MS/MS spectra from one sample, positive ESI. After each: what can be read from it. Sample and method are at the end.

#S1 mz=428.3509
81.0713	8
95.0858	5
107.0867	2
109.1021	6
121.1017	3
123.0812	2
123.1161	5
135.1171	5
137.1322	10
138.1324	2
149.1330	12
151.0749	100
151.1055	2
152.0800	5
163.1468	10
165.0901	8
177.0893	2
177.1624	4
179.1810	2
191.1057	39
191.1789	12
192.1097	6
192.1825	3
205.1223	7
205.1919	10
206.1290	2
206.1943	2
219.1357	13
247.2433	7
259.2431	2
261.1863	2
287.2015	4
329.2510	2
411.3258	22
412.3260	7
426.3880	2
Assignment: [M+NH4]+ of C28H42O2; probably gamma-Tocotrienol, CC(C)=CCCC(C)=CCCC(C)=CCCC1(C)CCc2cc(O)c(C)c(C)c2O1 or a near isomer. Class: Prenol lipids. (p = 0.78). Retention 14.6 min.
Ranked candidates for C28H42O2 [M+NH4]+: gamma-Tocotrienol, CC(C)=CCCC(C)=CCCC(C)=CCCC1(C)CCc2cc(O)c(C)c(C)c2O1 17%; beta-Tocotrienol, CC(C)=CCCC(C)=CCCC(C)=CCCC1(C)CCc2c(C)c(O)cc(C)c2O1 17%; CC(C)=CCCC(C)=CCCC(C)=CCCC1(C)CCc2c(cc(C)c(O)c2C)O1 4%; COc1ccc2c(c1C)CCC(C)(CCC=C(C)CCC=C(C)CCC=C(C)C)O2 3%; other 59%
Fragment ions: 81.0713 C6H9+; 95.0858 C7H11+; 109.1021 C8H13+; 123.1161 C9H15+; 135.1171 C10H15+; 137.1322 C10H17+; 149.1330 C11H17+; 151.0749 C9H11O2+; 163.1468 C12H19+; 165.0901 C10H13O2+; 191.1057 C12H15O2+; 191.1789 C14H23+; 205.1223 C13H17O2+; 219.1357 C14H19O2+; 247.2433 C18H31+ (loss of C10H15NO2); 411.3258 C28H43O2+ (loss of NH3)

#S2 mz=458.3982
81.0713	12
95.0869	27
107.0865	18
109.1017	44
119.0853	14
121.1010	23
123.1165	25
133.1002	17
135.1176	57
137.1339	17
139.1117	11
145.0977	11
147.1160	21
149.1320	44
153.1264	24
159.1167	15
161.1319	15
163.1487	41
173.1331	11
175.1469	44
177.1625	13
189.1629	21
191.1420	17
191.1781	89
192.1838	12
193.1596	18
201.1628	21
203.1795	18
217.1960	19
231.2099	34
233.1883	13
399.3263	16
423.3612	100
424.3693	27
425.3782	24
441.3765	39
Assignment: Ion C30H52NO2+, likely [M+NH4]+ of C30H48O2; structure open. A better scan would help confirm this. (p = 0.92). Retention 14.7 min.
Fragment ions: 81.0713 C6H9+; 95.0869 C7H11+; 107.0865 C8H11+; 109.1017 C8H13+; 119.0853 C9H11+; 121.1010 C9H13+; 123.1165 C9H15+; 133.1002 C10H13+; 135.1176 C10H15+; 137.1339 C10H17+; 139.1117 C9H15O+; 147.1160 C11H15+; 149.1320 C11H17+; 153.1264 C10H17O+; 159.1167 C12H15+; 161.1319 C12H17+; 163.1487 C12H19+; 173.1331 C13H17+; 175.1469 C13H19+; 177.1625 C13H21+; 189.1629 C14H21+; 191.1420 C13H19O+; 191.1781 C14H23+; 193.1596 C13H21O+; 201.1628 C15H21+; 203.1795 C15H23+; 217.1960 C16H25+; 231.2099 C17H27+; 233.1883 C16H25O+; 399.3263 C27H43O2+ (loss of C3H9N); 423.3612 C30H47O+ (loss of H2O + NH3); 441.3765 C30H49O2+ (loss of NH3)

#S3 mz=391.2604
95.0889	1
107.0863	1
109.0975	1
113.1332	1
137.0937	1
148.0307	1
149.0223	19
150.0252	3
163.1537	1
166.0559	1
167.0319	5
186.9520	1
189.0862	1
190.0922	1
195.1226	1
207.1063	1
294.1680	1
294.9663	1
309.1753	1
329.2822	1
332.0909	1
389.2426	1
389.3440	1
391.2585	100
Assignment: Best ion formula, uncertain: C25H36NaO2+. This ion alone may not settle the call. Retention 14.8 min.

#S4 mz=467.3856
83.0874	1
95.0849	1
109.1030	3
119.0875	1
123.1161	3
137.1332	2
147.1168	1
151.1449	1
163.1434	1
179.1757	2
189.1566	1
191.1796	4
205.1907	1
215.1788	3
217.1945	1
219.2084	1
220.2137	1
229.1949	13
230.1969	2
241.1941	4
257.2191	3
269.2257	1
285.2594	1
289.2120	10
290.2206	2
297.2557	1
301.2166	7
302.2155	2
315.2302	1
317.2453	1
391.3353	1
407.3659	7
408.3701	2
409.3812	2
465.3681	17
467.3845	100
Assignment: Best ion formula, uncertain: C32H51O2+. A better scan would help confirm this. (p = 0.84). Retention 15.3 min.
Fragment ions: 95.0849 C7H11+; 123.1161 C9H15+; 137.1332 C10H17+; 147.1168 C11H15+; 191.1796 C14H23+; 215.1788 C16H23+; 217.1945 C16H25+; 219.2084 C16H27+; 229.1949 C17H25+; 241.1941 C18H25+; 269.2257 C20H29+ (loss of C12H22O2); 285.2594 C21H33+ (loss of C11H18O2); 297.2557 C22H33+ (loss of C10H18O2); 301.2166 C20H29O2+ (loss of C12H22); 315.2302 C21H31O2+ (loss of C11H20); 317.2453 C21H33O2+ (loss of C11H18); 391.3353 C29H43+ (loss of C3H8O2); 407.3659 C30H47+ (loss of C2H4O2); 409.3812 C30H49+ (loss of C2H2O2); 467.3845 C32H51O2+ (precursor)

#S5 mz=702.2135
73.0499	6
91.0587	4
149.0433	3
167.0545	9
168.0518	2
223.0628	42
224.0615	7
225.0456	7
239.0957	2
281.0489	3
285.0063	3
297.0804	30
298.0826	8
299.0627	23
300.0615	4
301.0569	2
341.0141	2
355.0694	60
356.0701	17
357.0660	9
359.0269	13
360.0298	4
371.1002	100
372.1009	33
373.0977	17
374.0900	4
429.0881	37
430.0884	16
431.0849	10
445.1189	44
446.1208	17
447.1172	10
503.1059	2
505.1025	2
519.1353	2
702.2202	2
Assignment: Likely siloxane background ion. (p = 0.95). Retention 15.3 min.

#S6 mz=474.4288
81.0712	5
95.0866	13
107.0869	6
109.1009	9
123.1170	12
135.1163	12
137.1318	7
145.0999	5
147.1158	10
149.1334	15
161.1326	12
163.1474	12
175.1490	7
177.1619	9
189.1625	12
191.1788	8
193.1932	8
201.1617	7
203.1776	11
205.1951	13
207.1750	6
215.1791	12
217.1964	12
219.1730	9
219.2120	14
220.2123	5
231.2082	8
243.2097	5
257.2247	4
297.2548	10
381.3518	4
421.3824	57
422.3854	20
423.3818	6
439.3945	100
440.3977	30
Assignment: Ion C31H56NO2+, likely [M+NH4]+ of C31H52O2; structure open. A better scan would help confirm this. (p = 0.92). Retention 15.4 min.
Fragment ions: 81.0712 C6H9+; 95.0866 C7H11+; 107.0869 C8H11+; 109.1009 C8H13+; 123.1170 C9H15+; 135.1163 C10H15+; 137.1318 C10H17+; 145.0999 C11H13+; 147.1158 C11H15+; 149.1334 C11H17+; 161.1326 C12H17+; 163.1474 C12H19+; 175.1490 C13H19+; 177.1619 C13H21+; 189.1625 C14H21+; 191.1788 C14H23+; 193.1932 C14H25+; 201.1617 C15H21+; 203.1776 C15H23+; 205.1951 C15H25+; 207.1750 C14H23O+; 215.1791 C16H23+; 217.1964 C16H25+; 219.1730 C15H23O+; 219.2120 C16H27+; 231.2082 C17H27+; 243.2097 C18H27+; 257.2247 C19H29+; 381.3518 C28H45+ (loss of C3H11NO2); 421.3824 C31H49+ (loss of 2 H2O + NH3); 439.3945 C31H51O+ (loss of H2O + NH3)

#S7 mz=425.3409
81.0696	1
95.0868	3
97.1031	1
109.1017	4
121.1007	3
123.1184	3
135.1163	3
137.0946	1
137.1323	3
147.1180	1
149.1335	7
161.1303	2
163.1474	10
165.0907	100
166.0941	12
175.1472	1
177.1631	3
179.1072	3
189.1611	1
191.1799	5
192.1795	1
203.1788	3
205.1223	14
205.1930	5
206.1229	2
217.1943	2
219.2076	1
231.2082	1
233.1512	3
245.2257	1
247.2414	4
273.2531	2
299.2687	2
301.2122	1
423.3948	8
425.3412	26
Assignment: [M+H]+ of C29H44O2; a weak lead is alpha-Tocotrienol, CC(C)=CCCC(C)=CCCC(C)=CCCC1(C)CCc2c(C)c(O)c(C)c(C)c2O1 or something close to it. Class: Prenol lipids. (p = 0.53). Retention 15.4 min.
Ranked candidates for C29H44O2 [M+H]+: alpha-Tocotrienol, CC(C)=CCCC(C)=CCCC(C)=CCCC1(C)CCc2c(C)c(O)c(C)c(C)c2O1 29%; C=C(CCC=C(C)CCC=C(C)CCC=C(C)C)CCc1c(C)c(O)c(C)c(C)c1O 8%; COc1cc2c(c(C)c1C)OC(C)(CCC=C(C)CCC=C(C)CCC=C(C)C)CC2 4%; other 59%
Fragment ions: 149.1335 C11H17+; 163.1474 C12H19+; 165.0907 C10H13O2+; 191.1799 C14H23+; 205.1223 C13H17O2+; 205.1930 C15H25+; 425.3412 C29H45O2+ (precursor)

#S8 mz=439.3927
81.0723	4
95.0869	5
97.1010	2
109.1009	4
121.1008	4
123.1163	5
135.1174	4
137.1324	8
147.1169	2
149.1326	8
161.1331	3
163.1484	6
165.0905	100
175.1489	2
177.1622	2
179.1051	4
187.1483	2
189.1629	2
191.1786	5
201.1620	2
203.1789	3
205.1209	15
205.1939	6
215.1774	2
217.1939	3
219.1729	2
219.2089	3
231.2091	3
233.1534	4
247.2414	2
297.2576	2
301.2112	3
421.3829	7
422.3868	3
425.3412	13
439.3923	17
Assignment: The ion is C31H51O+. A better scan would help confirm this. Much of the strong signal is not assigned to this ion. Retention 15.4 min.

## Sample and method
Acquired on: Maxis II q-TOF
Preparation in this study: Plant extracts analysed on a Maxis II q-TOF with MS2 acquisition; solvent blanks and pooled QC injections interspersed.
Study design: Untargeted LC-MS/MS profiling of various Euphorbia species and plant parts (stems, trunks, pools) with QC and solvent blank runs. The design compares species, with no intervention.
Sample: run type: pooled QC
Dataset: Various plant parts
